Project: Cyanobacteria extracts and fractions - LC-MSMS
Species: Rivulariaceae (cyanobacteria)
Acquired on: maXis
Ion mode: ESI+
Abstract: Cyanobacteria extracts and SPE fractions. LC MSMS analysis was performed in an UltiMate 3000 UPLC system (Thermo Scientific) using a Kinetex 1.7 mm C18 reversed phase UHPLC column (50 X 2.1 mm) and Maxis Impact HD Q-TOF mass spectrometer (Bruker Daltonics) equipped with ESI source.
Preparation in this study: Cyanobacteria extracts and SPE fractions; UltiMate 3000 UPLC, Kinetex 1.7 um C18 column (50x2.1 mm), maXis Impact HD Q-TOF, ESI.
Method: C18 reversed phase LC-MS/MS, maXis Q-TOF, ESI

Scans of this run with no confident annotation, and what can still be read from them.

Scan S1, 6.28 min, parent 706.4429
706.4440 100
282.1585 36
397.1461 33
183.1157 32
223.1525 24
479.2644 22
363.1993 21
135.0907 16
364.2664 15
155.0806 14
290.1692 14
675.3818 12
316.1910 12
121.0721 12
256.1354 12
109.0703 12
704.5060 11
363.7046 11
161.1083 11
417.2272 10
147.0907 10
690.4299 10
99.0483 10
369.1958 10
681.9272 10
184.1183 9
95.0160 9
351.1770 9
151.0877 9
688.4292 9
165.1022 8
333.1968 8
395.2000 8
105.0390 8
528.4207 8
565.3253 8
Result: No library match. No formula scored well. Neutral losses: H2O to 688.4292.

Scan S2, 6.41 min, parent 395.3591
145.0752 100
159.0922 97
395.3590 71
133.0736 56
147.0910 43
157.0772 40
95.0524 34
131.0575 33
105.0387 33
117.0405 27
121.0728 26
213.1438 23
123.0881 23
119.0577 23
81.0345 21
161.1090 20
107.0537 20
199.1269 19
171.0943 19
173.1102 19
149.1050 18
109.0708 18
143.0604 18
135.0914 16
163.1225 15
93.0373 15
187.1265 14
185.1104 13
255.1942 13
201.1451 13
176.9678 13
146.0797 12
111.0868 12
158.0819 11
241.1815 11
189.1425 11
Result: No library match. No formula scored well.

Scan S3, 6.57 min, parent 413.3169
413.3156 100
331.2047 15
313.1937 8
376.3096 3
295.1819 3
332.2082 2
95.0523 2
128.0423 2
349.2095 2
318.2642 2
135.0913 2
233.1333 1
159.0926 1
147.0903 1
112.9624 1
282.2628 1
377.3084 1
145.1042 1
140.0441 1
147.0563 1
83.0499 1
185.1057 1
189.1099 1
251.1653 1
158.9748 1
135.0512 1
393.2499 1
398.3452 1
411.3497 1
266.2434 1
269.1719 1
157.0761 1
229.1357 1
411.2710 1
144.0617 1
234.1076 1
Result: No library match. No formula scored well.
